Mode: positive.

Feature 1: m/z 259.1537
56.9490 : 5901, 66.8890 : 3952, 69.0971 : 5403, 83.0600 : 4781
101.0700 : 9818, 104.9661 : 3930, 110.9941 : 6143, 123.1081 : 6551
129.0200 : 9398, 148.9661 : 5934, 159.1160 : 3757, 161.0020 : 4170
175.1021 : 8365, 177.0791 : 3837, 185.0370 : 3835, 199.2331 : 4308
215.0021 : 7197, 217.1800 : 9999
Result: No confident match or formula. RT 3423 s.

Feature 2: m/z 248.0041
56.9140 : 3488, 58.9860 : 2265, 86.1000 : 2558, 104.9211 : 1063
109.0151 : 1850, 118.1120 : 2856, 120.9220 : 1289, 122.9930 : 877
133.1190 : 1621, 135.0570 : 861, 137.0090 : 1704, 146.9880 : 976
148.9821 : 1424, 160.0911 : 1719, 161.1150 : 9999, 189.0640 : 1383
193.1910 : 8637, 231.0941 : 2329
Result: No confident match or formula. RT 3423 s.

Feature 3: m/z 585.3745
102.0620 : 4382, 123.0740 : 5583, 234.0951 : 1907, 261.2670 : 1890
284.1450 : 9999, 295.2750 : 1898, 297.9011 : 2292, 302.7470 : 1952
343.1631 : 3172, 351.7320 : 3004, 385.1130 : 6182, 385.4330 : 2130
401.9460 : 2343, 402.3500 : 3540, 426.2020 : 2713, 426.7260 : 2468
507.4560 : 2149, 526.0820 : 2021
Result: Precursor loses C12H20O10 to 261.2670. RT 3424 s.

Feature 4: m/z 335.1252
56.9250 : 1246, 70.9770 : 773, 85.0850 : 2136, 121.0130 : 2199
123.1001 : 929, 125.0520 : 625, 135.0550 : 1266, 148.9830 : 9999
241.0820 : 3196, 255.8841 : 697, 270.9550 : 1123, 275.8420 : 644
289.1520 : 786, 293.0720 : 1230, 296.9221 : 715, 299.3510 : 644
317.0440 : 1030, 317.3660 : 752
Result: Tentative composition C19H20NaO4+. This ion alone may not settle the call. RT 3425 s.

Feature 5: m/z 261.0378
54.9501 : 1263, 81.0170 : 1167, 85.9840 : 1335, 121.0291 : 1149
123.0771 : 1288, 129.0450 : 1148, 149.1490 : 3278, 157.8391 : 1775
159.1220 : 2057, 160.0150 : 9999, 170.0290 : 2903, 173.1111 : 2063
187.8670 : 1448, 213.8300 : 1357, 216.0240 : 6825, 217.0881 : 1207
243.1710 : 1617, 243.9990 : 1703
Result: No annotation. RT 3425 s.

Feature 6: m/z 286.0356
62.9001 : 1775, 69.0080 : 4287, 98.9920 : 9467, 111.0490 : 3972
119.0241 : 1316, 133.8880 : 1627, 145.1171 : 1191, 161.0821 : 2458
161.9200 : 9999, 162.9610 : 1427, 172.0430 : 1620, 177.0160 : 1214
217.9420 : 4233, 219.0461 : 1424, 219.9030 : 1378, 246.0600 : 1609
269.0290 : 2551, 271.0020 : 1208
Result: Not annotated. RT 3425 s.

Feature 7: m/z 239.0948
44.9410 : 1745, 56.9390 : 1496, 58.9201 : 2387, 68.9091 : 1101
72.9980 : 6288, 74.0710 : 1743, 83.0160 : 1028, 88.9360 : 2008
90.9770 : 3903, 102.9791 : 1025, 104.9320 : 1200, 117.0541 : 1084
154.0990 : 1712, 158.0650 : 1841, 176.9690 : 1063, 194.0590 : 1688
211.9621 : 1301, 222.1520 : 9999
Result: Unassigned. RT 3425 s.

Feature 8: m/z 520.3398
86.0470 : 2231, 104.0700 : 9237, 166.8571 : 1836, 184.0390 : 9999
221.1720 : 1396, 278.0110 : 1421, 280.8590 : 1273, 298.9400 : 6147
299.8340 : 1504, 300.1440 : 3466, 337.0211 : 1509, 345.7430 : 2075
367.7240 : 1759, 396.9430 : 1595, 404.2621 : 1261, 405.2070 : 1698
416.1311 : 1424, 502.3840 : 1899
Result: Tentative composition C26H51NO7P+. RT 3426 s.

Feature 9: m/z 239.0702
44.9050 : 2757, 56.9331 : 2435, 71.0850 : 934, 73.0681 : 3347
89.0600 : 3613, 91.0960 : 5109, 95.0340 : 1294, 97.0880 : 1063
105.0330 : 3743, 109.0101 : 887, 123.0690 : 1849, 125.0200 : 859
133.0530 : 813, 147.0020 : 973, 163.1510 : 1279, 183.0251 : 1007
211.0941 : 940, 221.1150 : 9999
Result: Tentative composition C15H11O3+. Some main peaks are unassigned, so the spectrum may be mixed. RT 3426 s.

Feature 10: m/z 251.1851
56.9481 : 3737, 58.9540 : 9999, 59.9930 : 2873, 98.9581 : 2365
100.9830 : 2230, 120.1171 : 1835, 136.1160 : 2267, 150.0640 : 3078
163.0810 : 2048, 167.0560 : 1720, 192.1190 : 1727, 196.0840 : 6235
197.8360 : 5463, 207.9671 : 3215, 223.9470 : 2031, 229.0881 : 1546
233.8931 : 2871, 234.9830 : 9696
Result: Unknown. RT 3426 s.

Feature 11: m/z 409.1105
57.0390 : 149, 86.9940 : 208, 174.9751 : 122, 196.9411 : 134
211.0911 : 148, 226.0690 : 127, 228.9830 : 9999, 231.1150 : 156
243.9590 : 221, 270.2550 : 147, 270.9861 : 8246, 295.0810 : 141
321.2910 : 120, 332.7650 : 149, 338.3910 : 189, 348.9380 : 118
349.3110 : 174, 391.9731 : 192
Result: No confident match or formula. RT 3427 s.

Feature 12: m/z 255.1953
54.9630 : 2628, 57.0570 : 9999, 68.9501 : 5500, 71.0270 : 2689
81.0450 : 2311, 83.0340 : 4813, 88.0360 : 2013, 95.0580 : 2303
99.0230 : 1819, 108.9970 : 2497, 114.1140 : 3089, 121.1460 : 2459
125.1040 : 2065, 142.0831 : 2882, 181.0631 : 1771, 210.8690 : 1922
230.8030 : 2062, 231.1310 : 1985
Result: Unknown. RT 3427 s.

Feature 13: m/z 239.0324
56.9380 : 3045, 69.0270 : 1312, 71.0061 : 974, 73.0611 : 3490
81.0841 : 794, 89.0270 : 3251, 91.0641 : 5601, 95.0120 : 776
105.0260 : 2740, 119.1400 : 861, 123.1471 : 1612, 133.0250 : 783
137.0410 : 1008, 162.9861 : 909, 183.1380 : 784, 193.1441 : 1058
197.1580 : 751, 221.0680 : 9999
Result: Unassigned. RT 3428 s.

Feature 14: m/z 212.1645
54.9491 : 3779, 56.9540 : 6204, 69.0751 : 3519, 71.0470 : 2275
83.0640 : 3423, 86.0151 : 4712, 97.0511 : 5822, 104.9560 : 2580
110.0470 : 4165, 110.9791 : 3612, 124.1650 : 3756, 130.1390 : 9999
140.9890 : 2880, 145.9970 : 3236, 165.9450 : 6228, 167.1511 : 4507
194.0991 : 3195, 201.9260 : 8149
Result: Tentative composition C12H22NO2+. RT 3428 s.

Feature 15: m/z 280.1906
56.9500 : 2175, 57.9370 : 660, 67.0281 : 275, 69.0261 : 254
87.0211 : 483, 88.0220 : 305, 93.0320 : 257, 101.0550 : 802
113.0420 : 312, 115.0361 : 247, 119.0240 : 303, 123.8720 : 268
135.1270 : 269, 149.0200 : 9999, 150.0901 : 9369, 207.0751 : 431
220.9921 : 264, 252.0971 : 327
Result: Tentative composition C16H26NO3+. Some main peaks are unassigned, so the spectrum may be mixed. RT 3429 s.

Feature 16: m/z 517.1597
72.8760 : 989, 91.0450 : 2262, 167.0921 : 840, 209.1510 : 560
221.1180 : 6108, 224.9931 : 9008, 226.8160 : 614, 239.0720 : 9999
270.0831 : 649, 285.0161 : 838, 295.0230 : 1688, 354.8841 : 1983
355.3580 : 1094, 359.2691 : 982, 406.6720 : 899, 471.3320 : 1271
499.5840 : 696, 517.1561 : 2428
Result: Tentative formulas, best first: C20H29N4O10S+ (score 0.09, explains 62%). RT 3430 s.

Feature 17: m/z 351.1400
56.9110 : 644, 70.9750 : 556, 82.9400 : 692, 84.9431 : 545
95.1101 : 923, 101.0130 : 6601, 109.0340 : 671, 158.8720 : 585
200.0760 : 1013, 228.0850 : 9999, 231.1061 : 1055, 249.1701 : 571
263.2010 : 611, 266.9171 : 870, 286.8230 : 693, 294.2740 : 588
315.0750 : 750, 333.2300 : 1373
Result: Tentative composition C13H23N2O9+. RT 3430 s.
Fragment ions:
200.0760 C5H14NO7+
228.0850 C10H14NO5+

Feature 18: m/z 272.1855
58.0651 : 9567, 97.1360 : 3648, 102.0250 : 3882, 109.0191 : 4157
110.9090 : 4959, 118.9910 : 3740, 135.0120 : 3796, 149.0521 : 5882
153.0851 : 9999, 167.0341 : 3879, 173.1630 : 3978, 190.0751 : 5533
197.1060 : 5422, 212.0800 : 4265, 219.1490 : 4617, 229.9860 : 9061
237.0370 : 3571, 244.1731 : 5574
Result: Unknown. RT 3431 s.

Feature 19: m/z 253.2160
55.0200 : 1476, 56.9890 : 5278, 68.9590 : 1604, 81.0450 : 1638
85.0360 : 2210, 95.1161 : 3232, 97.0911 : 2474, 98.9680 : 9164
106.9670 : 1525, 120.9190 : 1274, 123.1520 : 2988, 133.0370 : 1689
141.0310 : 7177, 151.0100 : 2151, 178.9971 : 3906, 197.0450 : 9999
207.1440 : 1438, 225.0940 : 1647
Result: Unknown. RT 3431 s.

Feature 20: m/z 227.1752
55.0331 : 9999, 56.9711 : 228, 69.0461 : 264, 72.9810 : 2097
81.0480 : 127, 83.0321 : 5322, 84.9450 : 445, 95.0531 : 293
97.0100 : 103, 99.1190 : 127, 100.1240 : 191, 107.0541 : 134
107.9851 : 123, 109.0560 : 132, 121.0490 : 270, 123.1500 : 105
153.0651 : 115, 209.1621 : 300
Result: Tentative composition C12H23N2O2+. This scan alone may not settle the call. Some main peaks are unassigned, so the spectrum may be mixed. RT 3432 s.

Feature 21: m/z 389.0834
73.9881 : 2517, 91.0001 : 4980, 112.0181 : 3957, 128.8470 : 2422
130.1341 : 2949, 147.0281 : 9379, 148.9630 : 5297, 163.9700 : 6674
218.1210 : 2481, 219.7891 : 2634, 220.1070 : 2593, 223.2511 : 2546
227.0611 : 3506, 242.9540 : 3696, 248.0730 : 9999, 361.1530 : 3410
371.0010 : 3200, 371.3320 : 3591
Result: Unassigned. RT 3433 s.

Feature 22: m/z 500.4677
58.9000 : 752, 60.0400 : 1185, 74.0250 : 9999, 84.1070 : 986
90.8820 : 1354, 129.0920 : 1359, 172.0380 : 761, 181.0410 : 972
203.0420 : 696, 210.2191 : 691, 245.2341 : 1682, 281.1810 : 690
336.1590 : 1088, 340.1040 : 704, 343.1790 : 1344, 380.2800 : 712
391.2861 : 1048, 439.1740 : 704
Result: Tentative composition C30H62NO4+. RT 3433 s.

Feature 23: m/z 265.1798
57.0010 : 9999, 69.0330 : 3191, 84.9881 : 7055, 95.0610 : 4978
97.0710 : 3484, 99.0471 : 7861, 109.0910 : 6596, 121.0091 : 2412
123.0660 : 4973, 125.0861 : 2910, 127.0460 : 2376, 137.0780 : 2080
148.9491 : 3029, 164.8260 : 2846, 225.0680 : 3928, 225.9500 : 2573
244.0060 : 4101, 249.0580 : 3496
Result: No annotation. RT 3433 s.

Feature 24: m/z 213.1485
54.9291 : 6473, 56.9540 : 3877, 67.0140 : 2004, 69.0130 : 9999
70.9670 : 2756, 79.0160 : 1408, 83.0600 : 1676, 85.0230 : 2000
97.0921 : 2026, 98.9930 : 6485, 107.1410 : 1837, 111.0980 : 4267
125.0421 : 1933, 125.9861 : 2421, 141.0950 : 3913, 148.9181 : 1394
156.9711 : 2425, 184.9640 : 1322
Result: No confident match or formula. RT 3436 s.

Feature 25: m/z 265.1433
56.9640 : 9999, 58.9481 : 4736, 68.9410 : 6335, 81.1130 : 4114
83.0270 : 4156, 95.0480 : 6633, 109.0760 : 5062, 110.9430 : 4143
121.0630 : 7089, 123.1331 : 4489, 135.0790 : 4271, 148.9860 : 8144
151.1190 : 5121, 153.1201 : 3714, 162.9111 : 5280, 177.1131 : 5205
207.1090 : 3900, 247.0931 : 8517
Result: Tentative composition C15H21O4+. Some main peaks are unassigned, so the spectrum may be mixed. RT 3448 s.

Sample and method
Source: Homo sapiens
Mass spectrometer: Orbitrap Eclipse
Study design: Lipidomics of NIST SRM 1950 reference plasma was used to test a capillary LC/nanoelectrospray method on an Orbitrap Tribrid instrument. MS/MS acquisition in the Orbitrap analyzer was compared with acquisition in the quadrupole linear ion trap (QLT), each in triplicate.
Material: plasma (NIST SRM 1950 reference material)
Method: MS/MS in quadrupole linear ion trap
Dataset: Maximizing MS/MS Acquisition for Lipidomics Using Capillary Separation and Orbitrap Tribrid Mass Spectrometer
Tags: lipidomics, nanoLC, tribrid instrument
MassIVE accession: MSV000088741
